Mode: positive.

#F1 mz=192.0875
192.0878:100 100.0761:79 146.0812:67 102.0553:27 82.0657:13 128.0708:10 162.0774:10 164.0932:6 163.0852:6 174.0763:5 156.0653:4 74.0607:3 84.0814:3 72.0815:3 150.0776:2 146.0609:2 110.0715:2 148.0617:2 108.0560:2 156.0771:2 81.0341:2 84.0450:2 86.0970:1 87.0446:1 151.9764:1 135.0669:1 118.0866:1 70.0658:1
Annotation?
C8H10N5O+; most likely C8H9N5O as [M+H]+. No structure assigned. Retention time: 214 s.

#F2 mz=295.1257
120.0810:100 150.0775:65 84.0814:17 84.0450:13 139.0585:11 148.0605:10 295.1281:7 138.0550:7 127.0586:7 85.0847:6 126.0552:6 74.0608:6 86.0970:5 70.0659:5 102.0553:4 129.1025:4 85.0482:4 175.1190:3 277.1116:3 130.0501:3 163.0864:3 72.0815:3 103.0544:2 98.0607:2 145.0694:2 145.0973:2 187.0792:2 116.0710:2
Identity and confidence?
Small ions: 150.0775 C6H8N5+, 138.0550 C7H8NO2+, 126.0552 C6H8NO2+, 120.0810 C8H10N+, 86.0970 C5H12N+, 84.0814 C5H10N+, 84.0450 C4H6NO+, 74.0608 C3H8NO+. Possible markers: 120.0810 (phenylalanine immonium), 84.0814 (lysine or pipecolate immonium). No confident formula. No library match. Retention time: 221 s.

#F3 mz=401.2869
401.2873:100[precursor] 86.0970:80[C5H12N+] 175.1191:57[C6H15N4O2+] 70.0659:46[C4H8N+] 116.0709:17[C5H10NO2+] 199.1807:14[C11H23N2O+] 158.0925:13[C6H12N3O2+] 155.0103:11 156.1132:9[C7H14N3O+] 98.9847:8 72.0815:7[C4H10N+] 173.0922:7[C7H13N2O3+] 271.1766:7[C12H23N4O3+] 112.0873:6[C5H10N3+] 130.0975:5[C5H12N3O+] 115.0869:5[C5H11N2O+] 227.1758:4[C12H23N2O2+] 155.0816:4[C7H11N2O2+] 84.0815:4[C5H10N+] 366.2511:3[C18H32N5O3+] 231.1172:3 127.0871:3 229.0480:3 384.2602:2 74.0607:2 288.2042:2 199.1081:2 174.0959:2
Best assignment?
Tentatively Ile-Arg-Leu, CCC(C)C(N)C(=O)NC(CCCN=C(N)N)C(=O)NC(CC(C)C)C(=O)O or a related isomer (C18H36N6O4, [M+H]+). Class: Polypeptides. (p = 0.52). Retention time: 224 s.

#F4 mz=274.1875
86.0971:100[C5H12N+] 157.1337:32[C8H17N2O+] 185.1286:24[C9H17N2O2+] 161.0922:16[C6H13N2O3+] 274.1890:12[precursor] 175.1191:7[C6H15N4O2+] 114.0554:6[C5H8NO2+] 72.0815:5[C4H10N+] 126.0553:5[C6H8NO2+] 145.1337:5[C7H17N2O+] 70.0659:5[C4H8N+] 185.0928:4 84.0814:4 130.0500:3 90.0555:3 84.0451:3 116.0712:2 128.1074:2 97.0289:2 158.0923:2 238.0716:2 72.0451:2 211.1431:2 144.0659:1 143.0814:1 142.0972:1
Identity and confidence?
Ion formula probably C11H24N5O3+. Another ion of the same compound would help confirm this. (p = 0.59). Retention time: 227 s.

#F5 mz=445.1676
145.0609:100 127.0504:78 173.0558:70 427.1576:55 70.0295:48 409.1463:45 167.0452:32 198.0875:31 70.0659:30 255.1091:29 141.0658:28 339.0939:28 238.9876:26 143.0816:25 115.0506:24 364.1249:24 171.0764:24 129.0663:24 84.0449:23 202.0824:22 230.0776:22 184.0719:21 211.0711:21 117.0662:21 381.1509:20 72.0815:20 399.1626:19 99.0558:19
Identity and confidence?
Losses from the precursor: H2O to 427.1576, 2 H2O to 409.1463, CH2O2 to 399.1626. Small ions: 173.0558 C6H9N2O4+, 171.0764 C7H11N2O3+, 145.0609 C5H9N2O3+, 143.0816 C6H11N2O2+, 141.0658 C6H9N2O2+, 129.0663 C5H9N2O2+, 127.0504 C5H7N2O2+, 117.0662 C4H9N2O2+, 115.0506 C4H7N2O2+, 99.0558 C4H7N2O+, 84.0449 C4H6NO+. Possible markers: 84.0449 (glutamate or glutamine fragment). Formula candidates: C16H25N6O9+ (85% of fragment height). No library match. Retention time: 227 s.

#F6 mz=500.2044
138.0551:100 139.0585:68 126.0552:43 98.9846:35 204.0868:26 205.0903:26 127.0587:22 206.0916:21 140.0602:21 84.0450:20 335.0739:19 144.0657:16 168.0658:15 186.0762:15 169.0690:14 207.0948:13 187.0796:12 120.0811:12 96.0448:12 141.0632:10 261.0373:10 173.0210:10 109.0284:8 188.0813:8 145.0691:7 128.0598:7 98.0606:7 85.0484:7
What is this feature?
Small ions: 168.0658 C8H10NO3+, 144.0657 C6H10NO3+, 138.0551 C7H8NO2+, 126.0552 C6H8NO2+, 120.0811 C8H10N+, 109.0284 C6H5O2+, 98.0606 C5H8NO+, 96.0448 C5H6NO+, 84.0450 C4H6NO+. Possible markers: 84.0450 (glutamate or glutamine fragment). No confident formula. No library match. Retention time: 228 s.

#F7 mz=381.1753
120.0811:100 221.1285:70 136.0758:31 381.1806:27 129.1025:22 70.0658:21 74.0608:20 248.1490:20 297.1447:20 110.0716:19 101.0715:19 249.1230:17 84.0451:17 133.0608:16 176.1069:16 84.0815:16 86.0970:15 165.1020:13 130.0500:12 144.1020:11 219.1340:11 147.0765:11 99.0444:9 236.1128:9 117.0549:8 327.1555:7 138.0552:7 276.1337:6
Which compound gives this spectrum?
Small ions: 147.0765 C5H11N2O3+, 144.1020 C7H14NO2+, 138.0552 C7H8NO2+, 136.0758 C8H10NO+, 130.0500 C5H8NO3+, 129.1025 C6H13N2O+, 120.0811 C8H10N+, 117.0549 C5H9O3+, 110.0716 C5H8N3+, 101.0715 C4H9N2O+, 99.0444 C5H7O2+, 86.0970 C5H12N+, 84.0815 C5H10N+, 84.0451 C4H6NO+, 74.0608 C3H8NO+, 70.0658 C4H8N+. Possible markers: 136.0758 (tyrosine immonium), 120.0811 (phenylalanine immonium), 110.0716 (histidine immonium). No confident formula. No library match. Retention time: 228 s.

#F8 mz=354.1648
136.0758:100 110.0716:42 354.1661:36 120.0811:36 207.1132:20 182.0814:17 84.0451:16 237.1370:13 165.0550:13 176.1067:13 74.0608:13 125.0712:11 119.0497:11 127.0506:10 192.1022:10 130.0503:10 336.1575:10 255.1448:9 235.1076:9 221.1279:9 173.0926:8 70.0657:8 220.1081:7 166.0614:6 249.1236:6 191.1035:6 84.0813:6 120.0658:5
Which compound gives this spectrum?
Small ions: 173.0926 C7H13N2O3+, 136.0758 C8H10NO+, 130.0503 C5H8NO3+, 127.0506 C5H7N2O2+, 125.0712 C6H9N2O+, 120.0811 C8H10N+, 120.0658 C4H10NO3+, 110.0716 C5H8N3+, 84.0813 C5H10N+, 84.0451 C4H6NO+, 74.0608 C3H8NO+, 70.0657 C4H8N+. Possible markers: 136.0758 (tyrosine immonium), 120.0811 (phenylalanine immonium), 110.0716 (histidine immonium). Formula candidates: C16H24N3O6+ (89% of fragment height). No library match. Retention time: 228 s.

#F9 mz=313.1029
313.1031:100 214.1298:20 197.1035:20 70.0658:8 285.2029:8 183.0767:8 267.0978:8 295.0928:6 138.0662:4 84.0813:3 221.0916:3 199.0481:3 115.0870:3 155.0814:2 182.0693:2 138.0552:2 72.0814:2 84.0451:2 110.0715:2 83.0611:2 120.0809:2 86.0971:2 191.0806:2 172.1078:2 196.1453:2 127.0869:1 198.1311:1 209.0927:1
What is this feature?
Losses from the precursor: H2O to 295.0928, CH2O2 to 267.0978. Small ions: 155.0814 C7H11N2O2+, 138.0662 C6H8N3O+, 138.0552 C7H8NO2+, 127.0869 C6H11N2O+, 120.0809 C8H10N+, 115.0870 C5H11N2O+, 110.0715 C5H8N3+, 86.0971 C5H12N+, 84.0813 C5H10N+, 84.0451 C4H6NO+, 83.0611 C4H7N2+, 72.0814 C4H10N+, 70.0658 C4H8N+. Possible markers: 84.0813 (lysine or pipecolate immonium), 70.0658 (proline immonium). No confident formula. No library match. Retention time: 232 s.

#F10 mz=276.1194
138.0550:100[C7H8NO2+] 159.0764:75[C6H11N2O3+] 144.0655:49[C6H10NO3+] 126.0551:38[C6H8NO2+] 142.0499:26[C6H8NO3+] 98.0605:23[C5H8NO+] 84.0450:22[C4H6NO+] 168.0655:16[C8H10NO3+] 133.0609:15[C4H9N2O3+] 114.0552:14[C5H8NO2+] 96.0448:12[C5H6NO+] 186.0761:11[C8H12NO4+] 102.0554:11[C4H8NO2+] 276.1191:10[precursor] 100.0397:9[C4H6NO2+] 87.0558:8[C3H7N2O+] 113.0712:7[C5H9N2O+] 70.0658:4[C4H8N+] 109.0287:4 171.0762:3 213.0870:3 97.0289:3 129.0660:3 172.9525:2 81.0341:2 86.0970:2 127.0390:2 217.0820:2
Annotation?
Ion formula probably C10H18N3O6+. (p = 0.59). Retention time: 233 s.

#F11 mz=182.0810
136.0758:100[C8H10NO+ tyrosine immonium] 176.9734:45 123.0444:42[C7H7O2+] 165.0547:31[C9H9O3+] 119.0493:29[C8H7O+] 182.0814:27[precursor] 154.0971:25 147.0440:19[C9H7O2+] 91.0548:19[C7H7+ benzyl/tropylium] 154.0719:17 137.0707:17 176.9452:15 154.0502:14[C7H8NO3+] 154.0863:13[C8H12NO2+] 164.0705:12[C9H10NO2+] 80.0500:12[C5H6N+] 110.0604:12[C6H8NO+] 84.0814:10[C5H10N+] 110.0967:10[C7H12N+] 108.0447:10[C6H6NO+] 70.0659:9[C4H8N+] 95.0496:9[C6H7O+ from *c1ccc(O)cc1] 164.1071:9 139.0613:8 122.0602:8[C7H8NO+] 127.0617:8 136.0397:7[C7H6NO2+] 94.0657:7[C6H8N+]
What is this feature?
Likely Tyrosine, NC(Cc1ccc(O)cc1)C(=O)O (C9H11NO3, [M+H]+). (p = 0.78). Retention time: 234 s.
Structure candidates for C9H11NO3 [M+H]+, most likely first: Tyrosine, NC(Cc1ccc(O)cc1)C(=O)O (78%) | not listed (22%)

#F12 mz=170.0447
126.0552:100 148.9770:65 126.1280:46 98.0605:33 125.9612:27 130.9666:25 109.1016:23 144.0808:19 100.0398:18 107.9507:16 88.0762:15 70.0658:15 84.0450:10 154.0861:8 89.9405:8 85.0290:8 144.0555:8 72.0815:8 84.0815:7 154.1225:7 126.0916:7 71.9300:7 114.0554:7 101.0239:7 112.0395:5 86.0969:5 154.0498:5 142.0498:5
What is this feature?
Composition C7H8NO4+; not identified further. Some main peaks are unassigned, so the spectrum may be mixed. Retention time: 236 s.

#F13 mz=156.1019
125.0027:100 140.0707:73[C7H10NO2+] 86.0607:72[C4H8NO+] 98.0606:70[C5H8NO+] 84.0451:57[C4H6NO+] 112.0761:55[C6H10NO+] 97.0080:54 70.0659:39[C4H8N+] 112.0396:30[C5H6NO2+] 96.0450:27[C5H6NO+] 100.0397:23[C4H6NO2+] 130.0498:23 112.1125:22[C7H14N+] 106.9924:20 116.0711:19[C5H10NO2+] 88.0399:16[C3H6NO2+] 84.0813:16[C5H10N+] 82.0293:14[C4H4NO+] 99.0444:12[C5H7O2+] 86.0972:11[C5H12N+] 72.0813:10[C4H10N+] 130.0653:10 73.0291:10[C3H5O2+] 94.0657:8[C6H8N+] 73.0846:8 110.0602:8[C6H8NO+] 111.9688:8 140.1070:7
What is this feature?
Composition C8H14NO2+; not identified further. (p = 1.00). Retention time: 243 s.

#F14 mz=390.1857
86.0970:100[C5H12N+] 149.0234:86[C8H5O3+] 84.0450:28[C4H6NO+] 87.1003:21 130.0501:20[C5H8NO3+] 216.1424:17 74.0608:15[C3H8NO+] 148.0607:14[C5H10NO4+] 244.1373:13 72.0816:11[C4H10N+] 102.0553:11[C4H8NO2+] 71.0863:10[C5H11+] 215.1382:9 147.0764:8[C5H11N2O3+] 138.0553:8[C7H8NO2+] 355.1600:8 167.0338:7[C8H7O4+] 248.1240:7[C9H18N3O5+] 243.1340:7[C11H19N2O4+] 70.0658:7[C4H8N+] 198.1322:6 101.0715:6[C4H9N2O+] 85.0484:6 260.0963:5 126.0553:5[C6H8NO2+] 84.0813:5[C5H10N+] 173.1293:5[C8H17N2O2+] 201.1240:5[C9H17N2O3+]
Best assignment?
Tentatively Glu-Leu-Glu, CC(C)CC(NC(=O)C(N)CCC(=O)O)C(=O)NC(CCC(=O)O)C(=O)O or a related isomer (C16H27N3O8, [M+H]+). Class: Polypeptides. This scan alone may not settle the call. (p = 0.50). Retention time: 243 s.
Structure candidates for C16H27N3O8 [M+H]+, most likely first: Glu-Leu-Glu, CC(C)CC(NC(=O)C(N)CCC(=O)O)C(=O)NC(CCC(=O)O)C(=O)O (50%) | Glu-Ile-Glu, CCC(C)C(NC(=O)C(N)CCC(=O)O)C(=O)NC(CCC(=O)O)C(=O)O (3%) | not listed (47%)

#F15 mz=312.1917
70.0658:100[C4H8N+] 213.1232:64[C10H17N2O3+] 197.1284:31[C10H17N2O2+] 110.0717:31[C5H8N3+] 120.0808:25[C8H10N+] 116.0709:23[C5H10NO2+] 72.0816:23[C4H10N+] 86.0609:17[C4H8NO+] 169.1337:17[C9H17N2O+] 156.0767:16[C6H10N3O2+] 312.1948:15[precursor] 84.0450:12[C4H6NO+] 137.0712:10[C7H9N2O+] 132.0660:9[C5H10NO3+] 111.0558:9[C5H7N2O+] 86.0969:9[C5H12N+] 84.0814:9[C5H10N+] 98.0605:8[C5H8NO+] 195.1135:8[C10H15N2O2+] 266.1022:7 94.0659:7[C6H8N+] 85.0290:6[C4H5O2+] 123.0444:6[C7H7O2+] 172.9529:6 165.0666:6[C8H9N2O2+] 83.0609:6[C4H7N2+] 214.9628:6 190.9627:5
What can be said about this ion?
Tentatively Val-pro-pro, CC(C)C(N)C(=O)N1CCCC1C(=O)N1CCCC1C(=O)O or a related isomer (C15H25N3O4, [M+H]+). Class: Polypeptides. (p = 0.54). Retention time: 245 s.
Structure candidates for C15H25N3O4 [M+H]+, most likely first: Val-pro-pro, CC(C)C(N)C(=O)N1CCCC1C(=O)N1CCCC1C(=O)O (54%) | not listed (46%)

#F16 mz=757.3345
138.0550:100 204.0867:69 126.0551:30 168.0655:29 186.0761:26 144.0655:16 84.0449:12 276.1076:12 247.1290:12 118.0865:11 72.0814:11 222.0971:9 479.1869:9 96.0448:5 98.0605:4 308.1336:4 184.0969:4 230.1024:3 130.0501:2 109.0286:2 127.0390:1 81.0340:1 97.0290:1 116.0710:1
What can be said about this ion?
Small ions: 168.0655 C8H10NO3+, 144.0655 C6H10NO3+, 138.0550 C7H8NO2+, 126.0551 C6H8NO2+, 118.0865 C5H12NO2+, 96.0448 C5H6NO+, 84.0449 C4H6NO+, 72.0814 C4H10N+. No confident formula. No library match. Retention time: 248 s.

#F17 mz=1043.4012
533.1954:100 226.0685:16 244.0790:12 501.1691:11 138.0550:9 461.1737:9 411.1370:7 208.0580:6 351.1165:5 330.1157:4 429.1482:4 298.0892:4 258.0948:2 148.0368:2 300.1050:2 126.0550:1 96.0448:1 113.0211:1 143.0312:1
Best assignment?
Ion formula probably C40H68N4NaO26+. Another ion of the same compound would help confirm this. Some main peaks are unassigned, so the spectrum may be mixed. Retention time: 249 s.

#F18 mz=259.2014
84.0813:100[C5H10N+] 84.0450:68[C4H6NO+] 130.0864:51[C6H12NO2+] 138.0550:41[C7H8NO2+] 259.2014:33[precursor] 158.0125:24 130.0500:22[C5H8NO3+] 208.0548:20 176.0230:18 196.1698:15[C12H22NO+] 86.0969:12[C5H12N+] 241.0820:11 96.0448:10[C5H6NO+] 148.0605:10 102.0554:9[C4H8NO2+] 126.0551:9[C6H8NO2+] 181.0492:8 98.0605:8[C5H8NO+] 200.0225:7 172.0443:7 70.0658:6[C4H8N+] 81.0341:5[C5H5O+] 139.0586:5 168.0653:5 223.0587:4 129.1025:4[C6H13N2O+] 82.0658:4[C5H8N+] 195.0760:4
Best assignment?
Ion formula probably C13H27N2O3+. Class: Carboxylic acids and derivatives. (p = 0.61). Retention time: 252 s.

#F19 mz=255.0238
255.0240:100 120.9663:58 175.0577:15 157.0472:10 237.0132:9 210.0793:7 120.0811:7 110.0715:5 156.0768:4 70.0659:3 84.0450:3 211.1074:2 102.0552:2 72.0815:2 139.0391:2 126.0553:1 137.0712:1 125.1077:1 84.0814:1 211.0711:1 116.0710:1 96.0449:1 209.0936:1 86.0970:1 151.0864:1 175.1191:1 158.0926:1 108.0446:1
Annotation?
Losses from the precursor: H2O to 237.0132, HPO3 to 175.0577, H3PO4 to 157.0472. Formula candidates: C5H13NaO8P+ (24% of fragment height). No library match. Retention time: 254 s.

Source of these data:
Organism or sample type: Streptomyces clavuligerus
Mass spectrometer: Q Exactive
Genotype: nocE overexpression
Extract: methanol
Study: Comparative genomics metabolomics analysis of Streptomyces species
